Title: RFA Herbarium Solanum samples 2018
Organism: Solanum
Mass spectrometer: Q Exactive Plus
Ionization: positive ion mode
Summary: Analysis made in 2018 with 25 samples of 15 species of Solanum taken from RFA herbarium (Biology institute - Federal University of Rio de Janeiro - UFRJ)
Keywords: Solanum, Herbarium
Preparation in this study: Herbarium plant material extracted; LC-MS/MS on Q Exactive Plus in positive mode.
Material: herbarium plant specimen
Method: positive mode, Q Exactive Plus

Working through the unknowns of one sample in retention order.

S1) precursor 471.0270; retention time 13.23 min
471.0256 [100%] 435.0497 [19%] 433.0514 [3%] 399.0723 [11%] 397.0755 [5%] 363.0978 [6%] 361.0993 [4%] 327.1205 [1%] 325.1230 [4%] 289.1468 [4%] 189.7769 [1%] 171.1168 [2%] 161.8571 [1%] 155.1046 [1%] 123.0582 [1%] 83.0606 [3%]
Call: Precursor loses HCl to 435.0497. By mass alone: 171.1168 C13H15+, 83.0606 C4H7N2+. No confident formula. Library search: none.

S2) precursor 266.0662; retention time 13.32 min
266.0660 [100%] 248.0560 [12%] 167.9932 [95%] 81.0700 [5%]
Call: [M+H]+ of C13H15NOS2; best candidate, uncertain: 2-(1,3-benzothiazol-2-ylsulfanyl)cyclohexan-1-ol, OC1CCCCC1Sc1nc2ccccc2s1. Estimated probability 0.68.
Ranked candidates for C13H15NOS2 [M+H]+: 2-(1,3-benzothiazol-2-ylsulfanyl)cyclohexan-1-ol, OC1CCCCC1Sc1nc2ccccc2s1 (68%); other (32%)
Assigned peaks: m/z 266.0660 C13H16NOS2+ (precursor); m/z 248.0560 C13H14NS2+ loss of H2O; m/z 167.9932 C7H6NS2+ loss of C6H10O; m/z 81.0700 C6H9+

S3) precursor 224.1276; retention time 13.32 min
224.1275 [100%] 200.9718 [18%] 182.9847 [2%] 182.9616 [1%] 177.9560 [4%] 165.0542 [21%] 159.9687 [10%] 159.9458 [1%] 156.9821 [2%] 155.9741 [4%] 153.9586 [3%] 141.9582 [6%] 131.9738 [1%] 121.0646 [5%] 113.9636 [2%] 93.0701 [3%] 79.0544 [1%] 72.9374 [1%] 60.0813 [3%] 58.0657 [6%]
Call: Best ion formula, uncertain: C12H18NO3+.

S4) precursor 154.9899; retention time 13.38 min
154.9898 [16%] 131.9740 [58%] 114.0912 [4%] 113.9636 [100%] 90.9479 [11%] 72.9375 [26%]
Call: Reads as inorganic or metal-containing ion. Estimated probability 0.80.

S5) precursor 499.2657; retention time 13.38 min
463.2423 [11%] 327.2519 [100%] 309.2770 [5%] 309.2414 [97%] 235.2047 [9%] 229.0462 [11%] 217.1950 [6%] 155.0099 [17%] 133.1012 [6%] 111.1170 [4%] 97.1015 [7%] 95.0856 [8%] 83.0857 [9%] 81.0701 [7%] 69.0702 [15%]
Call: Tentatively the lipid LPG 16:1;O (C22H43O10P, [M+H]+). Estimated probability 0.51.
Assigned peaks: m/z 327.2519 C19H35O4+; m/z 309.2414 C19H33O3+; m/z 235.2047 C16H27O+; m/z 229.0462 C6H14O7P+; m/z 217.1950 C16H25+; m/z 155.0099 C3H8O5P+; m/z 133.1012 C10H13+; m/z 111.1170 C8H15+; m/z 97.1015 C7H13+; m/z 95.0856 C7H11+; m/z 83.0857 C6H11+; m/z 81.0701 C6H9+; m/z 69.0702 C5H9+

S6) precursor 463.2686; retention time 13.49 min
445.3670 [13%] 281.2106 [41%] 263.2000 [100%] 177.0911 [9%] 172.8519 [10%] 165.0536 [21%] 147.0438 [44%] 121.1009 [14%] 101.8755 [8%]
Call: Tentative formulas, best first: C26H39O7+ (score 0.62, explains 68%). If right, neutral C26H38O7, [M+H]+. Under C26H39O7+: fragment formulas: 281.2106 C17H29O3+, 263.2000 C17H27O2+, 177.0911 C11H13O2+, 165.0536 C9H9O3+, 147.0438 C9H7O2+, 121.1009 C9H13+. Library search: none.

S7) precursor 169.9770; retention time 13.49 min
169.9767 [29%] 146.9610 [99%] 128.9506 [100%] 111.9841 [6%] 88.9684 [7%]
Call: Reads as inorganic or metal-containing ion. Estimated probability 0.80.

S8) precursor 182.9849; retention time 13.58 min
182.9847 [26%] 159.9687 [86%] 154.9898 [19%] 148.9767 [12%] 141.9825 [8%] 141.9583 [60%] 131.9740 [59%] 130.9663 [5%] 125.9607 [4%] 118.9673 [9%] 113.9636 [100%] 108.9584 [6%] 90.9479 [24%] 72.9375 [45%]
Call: Reads as inorganic or metal-containing ion. Estimated probability 0.80.

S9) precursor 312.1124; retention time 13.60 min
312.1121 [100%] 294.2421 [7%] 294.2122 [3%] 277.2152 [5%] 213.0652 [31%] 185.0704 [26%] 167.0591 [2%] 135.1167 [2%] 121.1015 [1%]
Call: By mass alone: 135.1167 C10H15+. No confident formula. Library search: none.

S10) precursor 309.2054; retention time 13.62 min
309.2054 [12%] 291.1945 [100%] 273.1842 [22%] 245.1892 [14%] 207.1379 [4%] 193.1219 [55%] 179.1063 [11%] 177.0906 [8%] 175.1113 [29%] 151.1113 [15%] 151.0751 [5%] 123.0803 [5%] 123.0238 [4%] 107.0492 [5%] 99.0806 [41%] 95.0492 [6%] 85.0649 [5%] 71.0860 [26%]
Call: Tentatively the lipid FA 18:4;O2 (C18H28O4, [M+H]+). Estimated probability 0.67.
Assigned peaks: m/z 309.2054 C18H29O4+ (precursor); m/z 291.1945 C18H27O3+ loss of H2O; m/z 273.1842 C18H25O2+ loss of 2 H2O; m/z 245.1892 C17H25O+ loss of CH2O2 + H2O; m/z 207.1379 C13H19O2+; m/z 193.1219 C12H17O2+; m/z 179.1063 C11H15O2+; m/z 177.0906 C11H13O2+; m/z 175.1113 C12H15O+; m/z 151.1113 C10H15O+; m/z 151.0751 C9H11O2+; m/z 123.0803 C8H11O+; m/z 107.0492 C7H7O+; m/z 99.0806 C6H11O+; m/z 95.0492 C6H7O+; m/z 85.0649 C5H9O+; m/z 71.0860 C5H11+

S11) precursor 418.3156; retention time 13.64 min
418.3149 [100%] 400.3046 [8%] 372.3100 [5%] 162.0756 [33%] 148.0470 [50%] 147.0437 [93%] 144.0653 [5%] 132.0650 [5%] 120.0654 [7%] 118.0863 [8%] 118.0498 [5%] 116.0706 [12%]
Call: Likely formula C22H43NO6 ([M+H]+, ion C22H44NO6+). Estimated probability 0.71.
Assigned peaks: m/z 418.3149 C22H44NO6+ (precursor); m/z 400.3046 C22H42NO5+ loss of H2O; m/z 372.3100 C21H42NO4+ loss of CH2O2; m/z 162.0756 C6H12NO4+; m/z 147.0437 C9H7O2+; m/z 144.0653 C6H10NO3+; m/z 132.0650 C5H10NO3+; m/z 120.0654 C4H10NO3+; m/z 118.0863 C5H12NO2+; m/z 118.0498 C4H8NO3+; m/z 116.0706 C5H10NO2+

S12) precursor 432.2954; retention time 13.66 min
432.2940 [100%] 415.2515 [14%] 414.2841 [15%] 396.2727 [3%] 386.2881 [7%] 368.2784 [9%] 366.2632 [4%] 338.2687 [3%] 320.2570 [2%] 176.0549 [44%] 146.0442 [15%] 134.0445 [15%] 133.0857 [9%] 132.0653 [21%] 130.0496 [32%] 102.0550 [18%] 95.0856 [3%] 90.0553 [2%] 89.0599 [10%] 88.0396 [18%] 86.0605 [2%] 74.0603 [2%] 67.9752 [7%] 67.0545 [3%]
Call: Best ion formula, uncertain: C22H42NO7+. Estimated probability 0.62.
Assigned peaks: m/z 432.2940 C22H42NO7+ (precursor); m/z 414.2841 C22H40NO6+ loss of H2O; m/z 396.2727 C22H38NO5+ loss of 2 H2O; m/z 368.2784 C21H38NO4+ loss of CH2O2 + H2O; m/z 366.2632 C21H36NO4+ loss of CH6O3; m/z 338.2687 C20H36NO3+ loss of C2H6O4; m/z 176.0549 C6H10NO5+; m/z 146.0442 C5H8NO4+; m/z 134.0445 C4H8NO4+; m/z 133.0857 C6H13O3+; m/z 132.0653 C5H10NO3+; m/z 130.0496 C5H8NO3+; m/z 102.0550 C4H8NO2+; m/z 95.0856 C7H11+; m/z 90.0553 C3H8NO2+; m/z 89.0599 C4H9O2+; m/z 88.0396 C3H6NO2+; m/z 86.0605 C4H8NO+; m/z 74.0603 C3H8NO+; m/z 67.0545 C5H7+

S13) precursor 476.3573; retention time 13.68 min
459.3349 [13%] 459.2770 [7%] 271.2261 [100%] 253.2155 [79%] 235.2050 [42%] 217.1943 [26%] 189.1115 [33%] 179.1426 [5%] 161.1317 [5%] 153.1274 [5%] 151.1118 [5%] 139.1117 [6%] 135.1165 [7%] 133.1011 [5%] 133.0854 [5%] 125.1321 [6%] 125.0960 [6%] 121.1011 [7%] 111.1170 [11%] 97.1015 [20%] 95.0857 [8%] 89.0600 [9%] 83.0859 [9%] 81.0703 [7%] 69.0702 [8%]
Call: Best ion formula, uncertain: C25H50NO7+. Estimated probability 0.53.
Assigned peaks: m/z 271.2261 C16H31O3+; m/z 253.2155 C16H29O2+; m/z 235.2050 C16H27O+; m/z 217.1943 C16H25+; m/z 189.1115 C9H17O4+; m/z 179.1426 C12H19O+; m/z 161.1317 C12H17+; m/z 153.1274 C10H17O+; m/z 151.1118 C10H15O+; m/z 139.1117 C9H15O+; m/z 135.1165 C10H15+; m/z 133.1011 C10H13+; m/z 125.1321 C9H17+; m/z 125.0960 C8H13O+; m/z 121.1011 C9H13+; m/z 111.1170 C8H15+; m/z 97.1015 C7H13+; m/z 95.0857 C7H11+; m/z 83.0859 C6H11+; m/z 81.0703 C6H9+; m/z 69.0702 C5H9+

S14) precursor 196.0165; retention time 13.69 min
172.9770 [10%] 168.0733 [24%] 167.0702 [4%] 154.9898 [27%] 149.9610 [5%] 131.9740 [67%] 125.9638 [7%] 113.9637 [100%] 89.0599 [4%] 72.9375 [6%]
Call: Reads as inorganic or metal-containing ion. Estimated probability 0.80.

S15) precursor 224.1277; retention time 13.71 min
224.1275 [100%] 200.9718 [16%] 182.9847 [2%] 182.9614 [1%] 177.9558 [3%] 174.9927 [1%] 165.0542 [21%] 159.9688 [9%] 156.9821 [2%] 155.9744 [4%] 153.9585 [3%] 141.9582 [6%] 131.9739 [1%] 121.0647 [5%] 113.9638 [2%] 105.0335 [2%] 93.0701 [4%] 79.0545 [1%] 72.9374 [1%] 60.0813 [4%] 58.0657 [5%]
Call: Best ion formula, uncertain: C12H18NO3+.

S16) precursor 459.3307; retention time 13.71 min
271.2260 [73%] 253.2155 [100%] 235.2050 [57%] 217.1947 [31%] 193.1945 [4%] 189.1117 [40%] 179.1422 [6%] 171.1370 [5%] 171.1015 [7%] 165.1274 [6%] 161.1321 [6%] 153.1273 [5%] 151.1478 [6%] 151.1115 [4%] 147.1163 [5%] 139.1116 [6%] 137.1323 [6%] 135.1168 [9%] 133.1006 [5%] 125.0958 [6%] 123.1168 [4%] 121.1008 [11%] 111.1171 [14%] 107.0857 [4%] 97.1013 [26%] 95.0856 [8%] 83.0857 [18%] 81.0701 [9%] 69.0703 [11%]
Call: Tentative formulas, best first: C25H47O7+ (score 0.88, explains 97%). If right, neutral C25H46O7, [M+H]+. Under C25H47O7+: fragments: 271.2260 C16H31O3+, 253.2155 C16H29O2+, 235.2050 C16H27O+, 217.1947 C16H25+, 193.1945 C14H25+, 189.1117 C9H17O4+, 179.1422 C12H19O+, 171.1370 C10H19O2+, 171.1015 C9H15O3+, 165.1274 C11H17O+, 161.1321 C12H17+, 153.1273 C10H17O+, 151.1478 C11H19+, 151.1115 C10H15O+, 147.1163 C11H15+, 139.1116 C9H15O+, 137.1323 C10H17+, 135.1168 C10H15+, 133.1006 C10H13+, 125.0958 C8H13O+, 123.1168 C9H15+, 121.1008 C9H13+, 111.1171 C8H15+, 107.0857 C8H11+, 97.1013 C7H13+, 95.0856 C7H11+, 83.0857 C6H11+, 81.0701 C6H9+, 69.0703 C5H9+. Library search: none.
